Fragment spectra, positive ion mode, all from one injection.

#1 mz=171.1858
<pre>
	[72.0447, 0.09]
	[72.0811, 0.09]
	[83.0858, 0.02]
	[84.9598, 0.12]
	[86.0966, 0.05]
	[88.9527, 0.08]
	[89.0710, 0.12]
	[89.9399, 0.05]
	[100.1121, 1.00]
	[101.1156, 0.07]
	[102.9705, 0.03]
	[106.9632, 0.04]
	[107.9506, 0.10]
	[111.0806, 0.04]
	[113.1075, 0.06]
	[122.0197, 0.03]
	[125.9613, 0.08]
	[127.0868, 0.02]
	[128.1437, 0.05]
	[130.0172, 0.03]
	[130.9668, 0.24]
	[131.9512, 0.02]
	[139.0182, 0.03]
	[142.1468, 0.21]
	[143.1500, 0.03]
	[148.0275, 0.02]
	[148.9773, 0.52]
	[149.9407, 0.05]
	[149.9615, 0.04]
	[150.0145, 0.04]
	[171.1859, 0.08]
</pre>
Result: Likely formula C10H22N2 ([M+H]+, ion C10H23N2+). Retention 37 s.
Annotated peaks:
- 171.1859: C10H23N2+ (precursor)
- 128.1437: C8H18N+ (C2H5N lost)
- 113.1075: C6H13N2+ (C4H10 lost)
- 100.1121: C6H14N+ (C4H9N lost)
- 86.0966: C5H12N+ (C5H11N lost)
- 72.0811: C4H10N+ (C6H13N lost)

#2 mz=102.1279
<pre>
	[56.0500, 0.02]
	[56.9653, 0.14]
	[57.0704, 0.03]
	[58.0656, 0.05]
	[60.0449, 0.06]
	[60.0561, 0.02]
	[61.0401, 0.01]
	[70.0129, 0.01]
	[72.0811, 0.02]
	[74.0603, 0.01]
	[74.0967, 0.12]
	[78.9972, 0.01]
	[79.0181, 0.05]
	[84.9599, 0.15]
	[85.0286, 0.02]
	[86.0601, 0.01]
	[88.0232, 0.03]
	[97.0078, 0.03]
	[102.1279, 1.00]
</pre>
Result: Likely formula C6H15N ([M+H]+, ion C6H16N+). Retention 37 s.

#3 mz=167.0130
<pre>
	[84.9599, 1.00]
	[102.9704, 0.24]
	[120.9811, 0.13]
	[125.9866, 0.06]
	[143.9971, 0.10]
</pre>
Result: Reads as inorganic or metal-containing ion. Retention 39 s.

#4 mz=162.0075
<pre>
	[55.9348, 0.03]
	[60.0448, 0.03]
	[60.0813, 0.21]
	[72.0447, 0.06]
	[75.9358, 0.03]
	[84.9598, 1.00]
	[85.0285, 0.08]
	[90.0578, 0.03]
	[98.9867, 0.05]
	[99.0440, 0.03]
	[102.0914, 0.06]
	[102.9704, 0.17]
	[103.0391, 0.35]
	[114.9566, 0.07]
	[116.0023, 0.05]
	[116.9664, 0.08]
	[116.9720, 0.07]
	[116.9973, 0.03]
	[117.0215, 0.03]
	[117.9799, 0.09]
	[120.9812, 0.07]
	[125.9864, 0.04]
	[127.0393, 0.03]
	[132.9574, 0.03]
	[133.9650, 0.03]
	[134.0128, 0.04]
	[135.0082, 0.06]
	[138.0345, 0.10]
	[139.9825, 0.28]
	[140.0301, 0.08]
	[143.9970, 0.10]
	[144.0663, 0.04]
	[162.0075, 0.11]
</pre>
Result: Reads as metal adduct ion. Retention 39 s.

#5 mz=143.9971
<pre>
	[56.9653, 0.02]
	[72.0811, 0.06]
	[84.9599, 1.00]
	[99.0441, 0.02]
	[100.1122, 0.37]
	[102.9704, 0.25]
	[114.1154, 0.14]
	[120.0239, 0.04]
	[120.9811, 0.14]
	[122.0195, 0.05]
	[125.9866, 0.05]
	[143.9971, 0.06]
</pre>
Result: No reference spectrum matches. No confident formula. Retention 40 s.

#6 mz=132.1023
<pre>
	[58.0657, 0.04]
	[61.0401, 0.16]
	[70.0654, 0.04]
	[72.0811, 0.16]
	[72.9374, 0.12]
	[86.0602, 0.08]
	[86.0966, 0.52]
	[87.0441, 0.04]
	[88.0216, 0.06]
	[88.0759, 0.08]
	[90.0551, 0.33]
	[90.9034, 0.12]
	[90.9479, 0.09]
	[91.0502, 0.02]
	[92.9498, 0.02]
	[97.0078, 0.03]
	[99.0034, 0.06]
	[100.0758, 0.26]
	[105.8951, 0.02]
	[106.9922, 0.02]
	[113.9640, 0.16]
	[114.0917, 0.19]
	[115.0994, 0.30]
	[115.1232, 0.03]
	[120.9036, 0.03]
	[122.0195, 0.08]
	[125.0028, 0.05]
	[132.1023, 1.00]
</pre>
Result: Likely formula C6H13NO2 ([M+H]+, ion C6H14NO2+). Retention 41 s.
Annotated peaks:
- 132.1023: C6H14NO2+ (precursor)
- 114.0917: C6H12NO+ (H2O lost)
- 100.0758: C5H10NO+ (CH4O lost)
- 90.0551: C3H8NO2+ (C3H6 lost)
- 88.0759: C4H10NO+ (C2H4O lost)
- 87.0441: C4H7O2+ (C2H7N lost)
- 86.0966: C5H12N+ (CH2O2 lost)
- 86.0602: C4H8NO+ (C2H6O lost)
- 72.0811: C4H10N+ (C2H4O2 lost)
- 70.0654: C4H8N+ (C2H6O2 lost)
- 58.0657: C3H8N+ (C3H6O2 lost)

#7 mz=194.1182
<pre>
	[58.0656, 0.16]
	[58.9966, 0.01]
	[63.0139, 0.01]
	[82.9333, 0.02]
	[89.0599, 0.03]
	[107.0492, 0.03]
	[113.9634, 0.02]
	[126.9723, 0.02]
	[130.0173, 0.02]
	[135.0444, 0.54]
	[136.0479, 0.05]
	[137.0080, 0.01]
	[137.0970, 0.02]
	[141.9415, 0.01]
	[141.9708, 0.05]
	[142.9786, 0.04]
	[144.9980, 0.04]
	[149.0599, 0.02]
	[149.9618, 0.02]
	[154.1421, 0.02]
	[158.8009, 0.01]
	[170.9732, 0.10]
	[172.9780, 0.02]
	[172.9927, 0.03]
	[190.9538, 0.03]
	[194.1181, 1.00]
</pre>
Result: Composition C11H16NO2+; not identified further. A better scan would help confirm this. Retention 47 s.
Possible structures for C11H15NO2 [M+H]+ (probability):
- 7% Butyl 4-aminobenzoate, CCCCOC(=O)c1ccc(N)cc1
- 3% 1,3-Benzodioxolylbutanamine, CCC(N)Cc1ccc2c(c1)OCO2
- 90% something else
Annotated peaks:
- 194.1181: C11H16NO2+ (precursor)
- 149.0599: C9H9O2+ (C2H7N lost)
- 135.0444: C8H7O2+ (C3H9N lost)
- 107.0492: C7H7O+ (C4H9NO lost)
- 58.0656: C3H8N+

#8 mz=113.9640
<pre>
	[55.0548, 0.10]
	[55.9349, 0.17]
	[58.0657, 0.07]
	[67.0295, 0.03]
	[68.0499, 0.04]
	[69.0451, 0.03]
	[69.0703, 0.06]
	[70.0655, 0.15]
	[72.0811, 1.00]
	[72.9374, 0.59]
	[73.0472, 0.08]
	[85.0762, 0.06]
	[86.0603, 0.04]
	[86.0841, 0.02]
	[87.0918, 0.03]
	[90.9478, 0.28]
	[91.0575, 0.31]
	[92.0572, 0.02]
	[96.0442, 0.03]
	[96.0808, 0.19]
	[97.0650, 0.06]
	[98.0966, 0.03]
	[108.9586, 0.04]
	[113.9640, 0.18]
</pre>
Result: Probably not a sample metabolite as such: iron adduct ion, FeC2H4NO+. A better scan would help confirm this. Retention 48 s.

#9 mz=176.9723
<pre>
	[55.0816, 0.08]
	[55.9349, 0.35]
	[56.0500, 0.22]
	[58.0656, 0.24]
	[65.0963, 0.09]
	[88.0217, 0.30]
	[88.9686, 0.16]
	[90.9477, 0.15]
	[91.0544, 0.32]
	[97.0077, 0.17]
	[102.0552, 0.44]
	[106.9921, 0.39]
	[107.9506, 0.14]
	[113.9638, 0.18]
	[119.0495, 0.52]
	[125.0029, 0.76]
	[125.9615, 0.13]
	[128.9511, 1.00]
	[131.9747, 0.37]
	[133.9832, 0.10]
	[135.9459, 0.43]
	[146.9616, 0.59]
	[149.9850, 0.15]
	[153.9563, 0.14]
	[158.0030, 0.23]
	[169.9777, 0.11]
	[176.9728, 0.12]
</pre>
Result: Reads as inorganic or metal-containing ion. Retention 48 s.

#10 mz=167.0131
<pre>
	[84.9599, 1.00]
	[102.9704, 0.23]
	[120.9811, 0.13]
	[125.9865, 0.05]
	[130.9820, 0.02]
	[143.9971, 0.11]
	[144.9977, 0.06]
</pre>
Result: Reads as inorganic or metal-containing ion. Retention 49 s.

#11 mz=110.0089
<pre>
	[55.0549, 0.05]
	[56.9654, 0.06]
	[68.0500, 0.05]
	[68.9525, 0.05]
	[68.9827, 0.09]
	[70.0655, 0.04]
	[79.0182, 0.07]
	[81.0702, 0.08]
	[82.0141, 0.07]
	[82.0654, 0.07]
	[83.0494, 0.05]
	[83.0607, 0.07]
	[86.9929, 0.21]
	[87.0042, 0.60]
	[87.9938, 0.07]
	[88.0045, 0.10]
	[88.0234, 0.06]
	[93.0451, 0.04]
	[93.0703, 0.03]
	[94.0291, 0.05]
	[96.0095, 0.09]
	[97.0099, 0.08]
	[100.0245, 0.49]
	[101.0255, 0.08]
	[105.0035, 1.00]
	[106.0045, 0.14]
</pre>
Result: Probably not a sample metabolite as such: magnesium adduct ion, MgC3H4NO2+. Retention 49 s.

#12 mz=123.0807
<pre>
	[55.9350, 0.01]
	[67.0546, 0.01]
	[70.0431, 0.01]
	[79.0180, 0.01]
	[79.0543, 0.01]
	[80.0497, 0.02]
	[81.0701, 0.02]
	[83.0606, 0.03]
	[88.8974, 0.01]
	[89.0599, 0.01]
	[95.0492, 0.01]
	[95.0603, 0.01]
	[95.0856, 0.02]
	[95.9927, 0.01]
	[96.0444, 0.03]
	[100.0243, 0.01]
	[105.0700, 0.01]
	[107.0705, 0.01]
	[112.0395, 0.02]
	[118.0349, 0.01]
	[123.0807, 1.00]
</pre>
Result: Composition C8H11O+; not identified further. Retention 51 s.

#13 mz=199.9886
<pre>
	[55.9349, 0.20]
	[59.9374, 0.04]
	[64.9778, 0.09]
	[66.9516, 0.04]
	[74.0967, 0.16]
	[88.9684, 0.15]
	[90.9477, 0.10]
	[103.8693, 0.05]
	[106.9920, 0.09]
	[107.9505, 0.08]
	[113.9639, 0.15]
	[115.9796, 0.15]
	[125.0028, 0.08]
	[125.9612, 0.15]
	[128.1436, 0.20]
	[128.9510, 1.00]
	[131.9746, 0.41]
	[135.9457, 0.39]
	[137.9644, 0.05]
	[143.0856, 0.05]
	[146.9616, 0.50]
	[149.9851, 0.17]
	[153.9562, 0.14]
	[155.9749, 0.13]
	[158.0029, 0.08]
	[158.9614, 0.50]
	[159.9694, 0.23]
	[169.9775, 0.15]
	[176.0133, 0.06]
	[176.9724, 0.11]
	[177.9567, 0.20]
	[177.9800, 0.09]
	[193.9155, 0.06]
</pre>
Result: Reads as inorganic or metal-containing ion. Retention 53 s.

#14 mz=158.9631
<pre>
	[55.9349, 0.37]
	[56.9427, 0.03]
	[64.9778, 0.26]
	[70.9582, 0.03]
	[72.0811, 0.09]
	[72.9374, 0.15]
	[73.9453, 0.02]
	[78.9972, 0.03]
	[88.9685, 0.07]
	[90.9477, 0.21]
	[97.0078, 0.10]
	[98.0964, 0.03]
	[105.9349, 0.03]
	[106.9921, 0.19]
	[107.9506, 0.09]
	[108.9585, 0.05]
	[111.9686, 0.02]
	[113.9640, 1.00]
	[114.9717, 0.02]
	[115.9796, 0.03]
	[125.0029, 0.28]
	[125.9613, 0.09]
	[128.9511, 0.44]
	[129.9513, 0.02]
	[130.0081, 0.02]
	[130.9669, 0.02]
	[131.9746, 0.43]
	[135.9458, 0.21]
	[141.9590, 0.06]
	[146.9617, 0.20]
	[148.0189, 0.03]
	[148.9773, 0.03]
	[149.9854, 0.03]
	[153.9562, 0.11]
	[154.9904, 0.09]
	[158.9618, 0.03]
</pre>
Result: Reads as inorganic or metal-containing ion. Retention 53 s.

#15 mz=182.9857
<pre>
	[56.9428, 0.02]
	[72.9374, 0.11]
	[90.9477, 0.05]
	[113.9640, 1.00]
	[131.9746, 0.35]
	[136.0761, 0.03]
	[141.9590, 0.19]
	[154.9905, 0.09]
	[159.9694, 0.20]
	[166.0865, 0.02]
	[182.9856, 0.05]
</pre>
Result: Reads as inorganic or metal-containing ion. Retention 56 s.

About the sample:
Mass spectrometer: Q Exactive
Run type: blank
Data set: Nicotine Feeding Response Metabolomics
Accession: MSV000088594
